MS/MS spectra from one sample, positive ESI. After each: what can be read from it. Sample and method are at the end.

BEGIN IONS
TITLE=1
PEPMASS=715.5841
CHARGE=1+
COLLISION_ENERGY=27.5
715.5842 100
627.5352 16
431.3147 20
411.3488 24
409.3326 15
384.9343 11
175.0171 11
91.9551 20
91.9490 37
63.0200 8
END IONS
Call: Composition C43H80NaO6+; not identified further. Likely class: Glycerolipids. This ion alone may not settle the call. Eluted at 1093 s.
Fragment ions: 431.3147 C25H44NaO4+ | 715.5842 C43H80NaO6+ (precursor)

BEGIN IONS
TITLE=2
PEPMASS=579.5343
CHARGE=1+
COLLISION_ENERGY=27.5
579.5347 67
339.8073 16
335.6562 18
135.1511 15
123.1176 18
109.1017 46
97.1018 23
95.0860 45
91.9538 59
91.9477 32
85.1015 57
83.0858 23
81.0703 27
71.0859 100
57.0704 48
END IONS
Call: C37H71O4+; most likely C37H72O5 as [M+H-H2O]+. No structure assigned. Likely class: Glycerolipids. Eluted at 1094 s.
Fragment ions: 57.0704 C4H9+ | 71.0859 C5H11+ | 81.0703 C6H9+ | 83.0858 C6H11+ | 85.1015 C6H13+ | 95.0860 C7H11+ | 97.1018 C7H13+ | 109.1017 C8H13+ | 123.1176 C9H15+ | 579.5347 C37H71O4+ (precursor)

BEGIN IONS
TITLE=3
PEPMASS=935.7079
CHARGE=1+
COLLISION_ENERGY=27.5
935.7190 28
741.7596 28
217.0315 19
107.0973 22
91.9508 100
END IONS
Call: Composition C57H100KO7+; not identified further. This ion alone may not settle the call. Some main peaks are unassigned, so the spectrum may be mixed. Eluted at 1094 s.

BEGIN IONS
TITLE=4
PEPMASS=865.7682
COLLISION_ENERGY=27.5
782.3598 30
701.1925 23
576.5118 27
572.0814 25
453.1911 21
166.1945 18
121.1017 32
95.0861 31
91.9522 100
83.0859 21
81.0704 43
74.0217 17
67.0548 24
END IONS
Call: Low-mass fragments fit 121.1017 C9H13+, 95.0861 C7H11+, 83.0859 C6H11+, 81.0704 C6H9+, 67.0548 C5H7+. No formula scored well. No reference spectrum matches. The spectrum may be mixed. Eluted at 1096 s.

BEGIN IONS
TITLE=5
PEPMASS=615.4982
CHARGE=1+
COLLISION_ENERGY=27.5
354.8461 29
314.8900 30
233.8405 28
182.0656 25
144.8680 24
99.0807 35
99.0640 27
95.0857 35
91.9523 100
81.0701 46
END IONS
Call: Low-mass fragments fit 95.0857 C7H11+, 81.0701 C6H9+. No formula scored well. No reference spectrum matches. Eluted at 1096 s.

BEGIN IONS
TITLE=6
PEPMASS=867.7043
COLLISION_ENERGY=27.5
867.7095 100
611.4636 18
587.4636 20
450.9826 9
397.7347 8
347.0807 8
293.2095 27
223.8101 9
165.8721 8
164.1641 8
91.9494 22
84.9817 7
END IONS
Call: Best ion formula, uncertain: C53H96NaO7+. This ion alone may not settle the call. Eluted at 1098 s.

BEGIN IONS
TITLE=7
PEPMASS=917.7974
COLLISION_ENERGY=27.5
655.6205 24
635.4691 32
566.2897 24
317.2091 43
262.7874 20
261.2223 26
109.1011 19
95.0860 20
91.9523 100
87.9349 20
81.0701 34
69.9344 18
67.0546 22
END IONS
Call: Best ion formula, uncertain: C57H106NO7+. What was isolated is the M+1 isotope of that ion. Eluted at 1100 s.

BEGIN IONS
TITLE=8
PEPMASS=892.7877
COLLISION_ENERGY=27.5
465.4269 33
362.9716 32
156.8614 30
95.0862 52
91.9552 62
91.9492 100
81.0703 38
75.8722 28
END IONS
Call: Best ion formula, uncertain: C55H104NO7+. What was isolated is the M+2 isotope of that ion. Eluted at 1102 s.

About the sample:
Source: Mus musculus
MS platform: Thermo Q Exactive Orbitrap
Sample metadata: material: blood plasma; treatment: dimethyl fumarate; medium: control diet; chromatography: Reversed phase; Thermo Acclaim C30 (150 x 2.1mm,3um); diet: ctrl; sample source: Plasma
Title: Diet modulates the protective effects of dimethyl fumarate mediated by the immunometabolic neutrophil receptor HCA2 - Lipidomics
